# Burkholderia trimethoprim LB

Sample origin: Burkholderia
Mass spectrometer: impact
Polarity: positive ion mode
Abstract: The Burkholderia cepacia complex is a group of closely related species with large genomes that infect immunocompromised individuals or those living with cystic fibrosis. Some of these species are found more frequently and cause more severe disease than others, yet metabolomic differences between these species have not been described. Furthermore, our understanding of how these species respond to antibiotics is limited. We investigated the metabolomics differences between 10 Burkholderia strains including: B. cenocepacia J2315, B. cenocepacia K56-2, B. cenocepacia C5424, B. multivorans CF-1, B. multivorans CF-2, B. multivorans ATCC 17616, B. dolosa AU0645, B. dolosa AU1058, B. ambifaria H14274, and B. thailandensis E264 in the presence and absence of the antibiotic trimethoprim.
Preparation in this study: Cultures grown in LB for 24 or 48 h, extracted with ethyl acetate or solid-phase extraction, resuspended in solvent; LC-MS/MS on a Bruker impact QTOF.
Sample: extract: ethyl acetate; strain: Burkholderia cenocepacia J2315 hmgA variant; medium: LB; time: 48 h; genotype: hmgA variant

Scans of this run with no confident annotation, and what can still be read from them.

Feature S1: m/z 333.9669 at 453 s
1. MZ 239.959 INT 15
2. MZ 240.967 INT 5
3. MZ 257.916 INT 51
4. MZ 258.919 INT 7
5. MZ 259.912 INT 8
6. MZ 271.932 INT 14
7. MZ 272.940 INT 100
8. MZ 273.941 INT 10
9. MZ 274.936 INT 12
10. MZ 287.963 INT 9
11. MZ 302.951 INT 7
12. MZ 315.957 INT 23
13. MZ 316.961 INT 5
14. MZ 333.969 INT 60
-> Likely inorganic or metal-containing ion. Estimated probability 0.80.

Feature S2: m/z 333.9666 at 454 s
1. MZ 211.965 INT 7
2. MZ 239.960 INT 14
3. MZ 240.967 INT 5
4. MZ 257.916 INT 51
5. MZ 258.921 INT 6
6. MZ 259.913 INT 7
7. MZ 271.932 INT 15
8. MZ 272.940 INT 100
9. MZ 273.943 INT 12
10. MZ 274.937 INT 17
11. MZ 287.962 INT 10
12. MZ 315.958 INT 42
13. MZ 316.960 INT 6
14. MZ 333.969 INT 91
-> Likely inorganic or metal-containing ion. Estimated probability 0.80.

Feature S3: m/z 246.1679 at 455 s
1. MZ 100.075 INT 100 <C5H10NO+>
2. MZ 101.078 INT 8
3. MZ 102.055 INT 52 <C4H8NO2+>
4. MZ 118.086 INT 8 <C5H12NO2+>
5. MZ 120.065 INT 34 <C4H10NO3+>
6. MZ 127.111 INT 10 <C8H15O+>
7. MZ 185.950 INT 6
8. MZ 213.944 INT 19
9. MZ 214.946 INT 19
10. MZ 215.941 INT 22
11. MZ 228.968 INT 11
12. MZ 229.971 INT 10
13. MZ 230.966 INT 9
14. MZ 243.991 INT 25
-> The ion is C12H24NO4+. A better scan would help confirm this. Estimated probability 0.96.

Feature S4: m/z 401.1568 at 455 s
1. MZ 91.054 INT 5 <C7H7+>
2. MZ 119.049 INT 100 <C8H7O+>
3. MZ 120.052 INT 10
4. MZ 265.106 INT 9 <C14H17O5+>
5. MZ 284.005 INT 9
6. MZ 319.053 INT 3
7. MZ 353.042 INT 7
8. MZ 370.997 INT 10
-> C22H25O7+; most likely C22H24O7 as [M+H]+. No structure assigned. A better scan would help confirm this. Estimated probability 0.87.

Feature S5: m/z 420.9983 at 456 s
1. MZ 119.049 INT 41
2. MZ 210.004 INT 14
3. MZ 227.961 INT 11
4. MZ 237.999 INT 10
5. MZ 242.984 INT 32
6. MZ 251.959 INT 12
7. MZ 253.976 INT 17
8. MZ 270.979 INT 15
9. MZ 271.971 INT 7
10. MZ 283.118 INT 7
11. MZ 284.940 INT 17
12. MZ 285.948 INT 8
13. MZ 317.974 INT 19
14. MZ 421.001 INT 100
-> Likely inorganic or metal-containing ion. Estimated probability 0.80.

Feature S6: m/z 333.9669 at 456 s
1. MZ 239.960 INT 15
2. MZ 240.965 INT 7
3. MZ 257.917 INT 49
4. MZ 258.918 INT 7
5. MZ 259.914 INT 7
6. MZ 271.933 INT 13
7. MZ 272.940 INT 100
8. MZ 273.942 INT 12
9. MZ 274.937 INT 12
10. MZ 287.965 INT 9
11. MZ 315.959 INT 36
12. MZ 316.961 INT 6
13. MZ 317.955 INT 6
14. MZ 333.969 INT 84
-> Likely inorganic or metal-containing ion. Estimated probability 0.80.

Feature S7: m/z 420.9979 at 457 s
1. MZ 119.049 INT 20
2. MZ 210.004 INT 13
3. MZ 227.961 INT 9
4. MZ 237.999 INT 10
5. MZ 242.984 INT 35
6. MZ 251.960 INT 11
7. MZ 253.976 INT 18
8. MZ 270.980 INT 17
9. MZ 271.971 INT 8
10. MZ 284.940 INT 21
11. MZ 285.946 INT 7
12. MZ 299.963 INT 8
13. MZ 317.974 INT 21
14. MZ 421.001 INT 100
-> Likely inorganic or metal-containing ion. Estimated probability 0.80.

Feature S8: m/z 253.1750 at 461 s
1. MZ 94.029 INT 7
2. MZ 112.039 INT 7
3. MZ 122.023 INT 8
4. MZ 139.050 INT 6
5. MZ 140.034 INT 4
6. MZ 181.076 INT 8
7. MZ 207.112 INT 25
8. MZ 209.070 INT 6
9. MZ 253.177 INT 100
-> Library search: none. No formula scored well.

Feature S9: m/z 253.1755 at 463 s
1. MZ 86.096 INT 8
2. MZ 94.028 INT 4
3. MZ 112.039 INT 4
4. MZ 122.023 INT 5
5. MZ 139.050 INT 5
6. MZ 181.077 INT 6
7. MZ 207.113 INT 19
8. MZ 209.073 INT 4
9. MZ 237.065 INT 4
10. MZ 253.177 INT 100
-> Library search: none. No formula scored well. Small ions: 86.096 C5H12N+. Possible markers: 86.096 (leucine or isoleucine immonium).

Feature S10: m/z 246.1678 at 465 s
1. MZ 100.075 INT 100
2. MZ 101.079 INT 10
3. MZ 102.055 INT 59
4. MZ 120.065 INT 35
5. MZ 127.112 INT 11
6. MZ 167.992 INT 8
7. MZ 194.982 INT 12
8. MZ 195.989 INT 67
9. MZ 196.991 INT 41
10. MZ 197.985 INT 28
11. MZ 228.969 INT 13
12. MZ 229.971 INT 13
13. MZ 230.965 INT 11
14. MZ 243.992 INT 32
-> The ion is C12H24NO4+.

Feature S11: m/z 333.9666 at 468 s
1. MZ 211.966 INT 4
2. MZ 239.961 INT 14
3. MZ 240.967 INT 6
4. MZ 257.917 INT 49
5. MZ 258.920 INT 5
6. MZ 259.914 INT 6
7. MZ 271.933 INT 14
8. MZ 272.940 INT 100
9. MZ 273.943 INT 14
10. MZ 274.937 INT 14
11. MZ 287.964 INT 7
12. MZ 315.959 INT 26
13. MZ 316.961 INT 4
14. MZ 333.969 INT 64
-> Likely inorganic or metal-containing ion. Estimated probability 0.80.

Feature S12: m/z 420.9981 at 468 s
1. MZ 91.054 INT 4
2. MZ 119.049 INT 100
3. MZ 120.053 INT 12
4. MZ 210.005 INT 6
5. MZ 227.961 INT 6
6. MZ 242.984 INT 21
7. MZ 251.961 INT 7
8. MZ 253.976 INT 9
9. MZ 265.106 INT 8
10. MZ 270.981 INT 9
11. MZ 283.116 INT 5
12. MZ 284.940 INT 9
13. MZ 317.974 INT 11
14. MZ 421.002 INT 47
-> Likely inorganic or metal-containing ion. A better scan would help confirm this. Estimated probability 0.78.

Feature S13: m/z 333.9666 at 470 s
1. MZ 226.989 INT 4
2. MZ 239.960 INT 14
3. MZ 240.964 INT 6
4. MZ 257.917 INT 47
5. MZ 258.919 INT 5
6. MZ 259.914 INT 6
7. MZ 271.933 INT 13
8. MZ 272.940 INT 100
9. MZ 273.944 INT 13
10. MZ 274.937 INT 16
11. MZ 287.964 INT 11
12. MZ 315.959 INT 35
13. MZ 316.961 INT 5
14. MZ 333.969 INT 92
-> Likely inorganic or metal-containing ion. Estimated probability 0.80.

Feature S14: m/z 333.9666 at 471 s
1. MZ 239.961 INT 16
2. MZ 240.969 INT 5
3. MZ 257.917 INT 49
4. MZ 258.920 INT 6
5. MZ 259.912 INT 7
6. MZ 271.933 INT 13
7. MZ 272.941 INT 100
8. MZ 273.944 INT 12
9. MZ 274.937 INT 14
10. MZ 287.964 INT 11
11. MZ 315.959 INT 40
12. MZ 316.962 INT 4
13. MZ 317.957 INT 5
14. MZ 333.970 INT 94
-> Likely inorganic or metal-containing ion. Estimated probability 0.80.

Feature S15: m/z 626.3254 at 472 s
1. MZ 70.065 INT 22 <C4H8N+>
2. MZ 116.070 INT 17 <C5H10NO2+>
3. MZ 183.149 INT 60 <C10H19N2O+>
4. MZ 188.045 INT 13 <C9H6N3O2+>
5. MZ 206.055 INT 10 <C9H8N3O3+>
6. MZ 211.144 INT 28 <C11H19N2O2+>
7. MZ 273.135 INT 100 <C14H17N4O2+>
8. MZ 274.138 INT 16
9. MZ 301.130 INT 30
10. MZ 326.208 INT 50 <C17H24N7+>
11. MZ 327.210 INT 10
12. MZ 398.182 INT 17 <C20H24N5O4+>
13. MZ 511.267 INT 30
14. MZ 626.327 INT 15 <precursor>
-> C31H44N7O7+; most likely C31H43N7O7 as [M+H]+. No structure assigned. Estimated probability 0.75.

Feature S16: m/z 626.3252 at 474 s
1. MZ 70.065 INT 20 <C4H8N+>
2. MZ 116.070 INT 23 <C5H10NO2+>
3. MZ 183.149 INT 57 <C10H19N2O+>
4. MZ 188.046 INT 18 <C9H6N3O2+>
5. MZ 206.055 INT 11 <C9H8N3O3+>
6. MZ 211.144 INT 28 <C11H19N2O2+>
7. MZ 229.155 INT 11 <C11H21N2O3+>
8. MZ 273.135 INT 100 <C14H17N4O2+>
9. MZ 274.138 INT 17
10. MZ 301.130 INT 29 <C17H19NO4+•>
11. MZ 326.208 INT 56 <C17H24N7+>
12. MZ 398.182 INT 17
13. MZ 511.266 INT 33 <C26H35N6O5+>
14. MZ 626.327 INT 18 <precursor>
-> C31H44N7O7+; most likely C31H43N7O7 as [M+H]+. No structure assigned. Estimated probability 0.75.

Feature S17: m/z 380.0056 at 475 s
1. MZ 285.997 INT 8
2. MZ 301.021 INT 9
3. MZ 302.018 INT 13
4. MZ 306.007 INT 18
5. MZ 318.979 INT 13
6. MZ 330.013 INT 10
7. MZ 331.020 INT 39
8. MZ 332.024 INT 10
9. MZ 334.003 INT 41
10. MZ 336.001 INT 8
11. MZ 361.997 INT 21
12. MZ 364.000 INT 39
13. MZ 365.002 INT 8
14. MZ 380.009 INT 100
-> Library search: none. No formula scored well. Losses from the precursor: H2O to 361.997, CH2O2 to 334.003.

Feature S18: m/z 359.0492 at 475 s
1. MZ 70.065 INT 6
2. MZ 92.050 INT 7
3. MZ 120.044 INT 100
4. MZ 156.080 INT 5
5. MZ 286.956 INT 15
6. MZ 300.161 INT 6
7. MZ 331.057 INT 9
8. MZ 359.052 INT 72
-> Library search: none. No formula scored well. Small ions: 156.080 C11H10N+, 70.065 C4H8N+.

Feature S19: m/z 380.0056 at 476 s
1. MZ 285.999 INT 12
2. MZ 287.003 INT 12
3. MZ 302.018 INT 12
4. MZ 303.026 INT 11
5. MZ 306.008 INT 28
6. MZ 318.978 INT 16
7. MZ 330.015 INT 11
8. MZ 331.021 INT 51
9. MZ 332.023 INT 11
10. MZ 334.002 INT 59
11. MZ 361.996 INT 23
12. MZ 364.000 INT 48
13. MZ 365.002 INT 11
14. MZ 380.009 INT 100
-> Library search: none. No formula scored well. Losses from the precursor: CH2O2 to 334.002, C2H2O3 to 306.008.

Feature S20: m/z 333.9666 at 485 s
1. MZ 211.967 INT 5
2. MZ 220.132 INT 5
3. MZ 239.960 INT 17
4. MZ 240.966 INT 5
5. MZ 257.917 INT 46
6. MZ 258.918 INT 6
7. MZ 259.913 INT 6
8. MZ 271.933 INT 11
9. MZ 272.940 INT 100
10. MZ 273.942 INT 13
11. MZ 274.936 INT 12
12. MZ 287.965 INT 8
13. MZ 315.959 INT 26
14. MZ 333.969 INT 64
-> Likely inorganic or metal-containing ion. Estimated probability 0.80.

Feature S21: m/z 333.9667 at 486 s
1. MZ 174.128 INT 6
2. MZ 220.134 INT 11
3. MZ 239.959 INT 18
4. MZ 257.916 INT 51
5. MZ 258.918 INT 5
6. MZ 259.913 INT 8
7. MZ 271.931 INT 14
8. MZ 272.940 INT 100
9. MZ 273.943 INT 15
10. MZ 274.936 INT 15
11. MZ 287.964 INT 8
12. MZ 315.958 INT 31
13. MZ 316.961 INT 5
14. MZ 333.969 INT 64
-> Likely inorganic or metal-containing ion. Estimated probability 0.80.

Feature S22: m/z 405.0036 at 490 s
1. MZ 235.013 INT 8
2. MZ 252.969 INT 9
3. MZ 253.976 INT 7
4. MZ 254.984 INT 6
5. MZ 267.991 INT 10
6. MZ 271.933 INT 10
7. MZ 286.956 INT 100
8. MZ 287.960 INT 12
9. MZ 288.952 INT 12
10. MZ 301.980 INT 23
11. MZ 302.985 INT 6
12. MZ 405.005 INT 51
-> Likely inorganic or metal-containing ion. Estimated probability 0.80.

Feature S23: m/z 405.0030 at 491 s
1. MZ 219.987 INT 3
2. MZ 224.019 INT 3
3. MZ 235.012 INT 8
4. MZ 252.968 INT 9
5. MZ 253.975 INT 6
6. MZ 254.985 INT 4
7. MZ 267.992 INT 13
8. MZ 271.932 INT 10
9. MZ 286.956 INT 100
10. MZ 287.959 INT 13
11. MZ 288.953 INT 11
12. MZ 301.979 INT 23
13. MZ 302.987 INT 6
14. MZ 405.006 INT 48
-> Likely inorganic or metal-containing ion. Estimated probability 0.80.

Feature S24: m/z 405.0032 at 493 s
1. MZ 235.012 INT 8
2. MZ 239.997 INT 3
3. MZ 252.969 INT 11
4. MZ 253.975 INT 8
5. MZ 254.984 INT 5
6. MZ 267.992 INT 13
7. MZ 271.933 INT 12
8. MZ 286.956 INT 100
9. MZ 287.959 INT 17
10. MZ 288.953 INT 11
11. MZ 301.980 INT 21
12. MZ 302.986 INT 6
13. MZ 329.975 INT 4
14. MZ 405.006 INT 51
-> Likely inorganic or metal-containing ion. Estimated probability 0.80.

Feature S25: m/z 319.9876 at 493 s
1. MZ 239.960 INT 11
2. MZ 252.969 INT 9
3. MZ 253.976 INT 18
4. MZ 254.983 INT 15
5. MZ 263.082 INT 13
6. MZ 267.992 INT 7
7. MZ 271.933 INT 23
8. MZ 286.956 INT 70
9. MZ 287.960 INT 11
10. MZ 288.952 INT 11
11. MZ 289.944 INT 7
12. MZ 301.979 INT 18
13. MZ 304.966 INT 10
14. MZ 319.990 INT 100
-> Likely inorganic or metal-containing ion. Estimated probability 0.80.

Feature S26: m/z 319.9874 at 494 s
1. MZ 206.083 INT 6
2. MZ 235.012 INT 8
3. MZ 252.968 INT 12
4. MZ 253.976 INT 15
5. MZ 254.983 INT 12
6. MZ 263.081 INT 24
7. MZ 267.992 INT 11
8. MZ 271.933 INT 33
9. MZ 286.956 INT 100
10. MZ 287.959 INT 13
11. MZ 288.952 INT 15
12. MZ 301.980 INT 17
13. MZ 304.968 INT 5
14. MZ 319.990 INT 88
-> Likely inorganic or metal-containing ion. Estimated probability 0.80.

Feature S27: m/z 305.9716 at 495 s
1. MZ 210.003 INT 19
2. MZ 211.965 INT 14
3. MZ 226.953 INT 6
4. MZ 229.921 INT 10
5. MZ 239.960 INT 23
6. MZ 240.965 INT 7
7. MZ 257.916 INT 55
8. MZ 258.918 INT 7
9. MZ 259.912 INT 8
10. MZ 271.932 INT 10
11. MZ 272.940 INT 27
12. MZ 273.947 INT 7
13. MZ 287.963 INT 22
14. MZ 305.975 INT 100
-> Likely inorganic or metal-containing ion. Estimated probability 0.80.

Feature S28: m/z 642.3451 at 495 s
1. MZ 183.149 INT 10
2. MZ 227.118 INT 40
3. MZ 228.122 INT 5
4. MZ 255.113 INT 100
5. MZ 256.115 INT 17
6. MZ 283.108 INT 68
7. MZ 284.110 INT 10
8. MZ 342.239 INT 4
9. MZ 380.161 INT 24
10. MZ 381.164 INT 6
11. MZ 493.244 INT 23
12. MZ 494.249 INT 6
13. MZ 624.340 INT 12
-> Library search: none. Formula candidates: C36H49N3NaO6+ (score 0.11, explains 91%). Losses from the precursor: H2O to 624.340.

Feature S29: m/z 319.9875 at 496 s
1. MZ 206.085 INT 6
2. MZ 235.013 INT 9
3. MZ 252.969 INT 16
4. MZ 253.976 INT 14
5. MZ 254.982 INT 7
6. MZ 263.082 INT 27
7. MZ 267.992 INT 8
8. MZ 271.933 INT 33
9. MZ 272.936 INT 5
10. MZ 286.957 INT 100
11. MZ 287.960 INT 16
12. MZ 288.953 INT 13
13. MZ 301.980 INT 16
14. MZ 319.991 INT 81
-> Likely inorganic or metal-containing ion. Estimated probability 0.80.
